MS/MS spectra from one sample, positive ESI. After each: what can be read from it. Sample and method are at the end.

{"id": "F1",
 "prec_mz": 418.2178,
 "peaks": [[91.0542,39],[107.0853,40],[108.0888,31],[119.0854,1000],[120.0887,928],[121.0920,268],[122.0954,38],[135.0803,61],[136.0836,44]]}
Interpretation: Fragments with one fitting formula: 135.0803 C9H11O+, 119.0854 C9H11+. Ranked ion formulas (unconfirmed): C18H32N3O8+ (76% of fragment height). tR 4.5 min.

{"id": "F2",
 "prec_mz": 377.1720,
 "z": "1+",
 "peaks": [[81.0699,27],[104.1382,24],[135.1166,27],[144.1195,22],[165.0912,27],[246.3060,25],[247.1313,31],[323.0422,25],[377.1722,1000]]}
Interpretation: Tentative composition C22H26NaO4+. Another ion of the same compound would help confirm this. tR 5.3 min.

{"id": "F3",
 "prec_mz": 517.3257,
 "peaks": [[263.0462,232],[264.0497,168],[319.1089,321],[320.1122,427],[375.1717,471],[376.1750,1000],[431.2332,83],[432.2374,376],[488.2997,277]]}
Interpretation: Tentative composition C29H45N2O6+. Another ion of the same compound would help confirm this. tR 5.9 min.
Peak assignments: m/z 264.0497 C12H10NO6+; m/z 320.1122 C16H18NO6+ (C13H27N lost); m/z 376.1750 C20H26NO6+ (C9H19N lost); m/z 432.2374 C24H34NO6+ (C5H11N lost); m/z 488.2997 C28H42NO6+ (CH3N lost)

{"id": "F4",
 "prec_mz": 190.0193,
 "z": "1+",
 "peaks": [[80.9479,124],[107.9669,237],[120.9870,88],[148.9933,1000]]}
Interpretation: Ranked ion formulas (unconfirmed): C6H9ClN3S+ (74% of fragment height). Assuming C6H9ClN3S+: fragments: 148.9933 C4H6ClN2S+, 120.9870 C4H6ClS+, 107.9669 C2H3ClNS+. tR 7.4 min.

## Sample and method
Sample origin: Homo sapiens
MS platform: Q Exactive
Method: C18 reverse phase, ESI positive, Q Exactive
Extract: methanol-water (1:1)
Clinical group: no disease reported
Material: tooth powder
Dataset: phase2 1000 teeth
Tags: Teeth, Stains
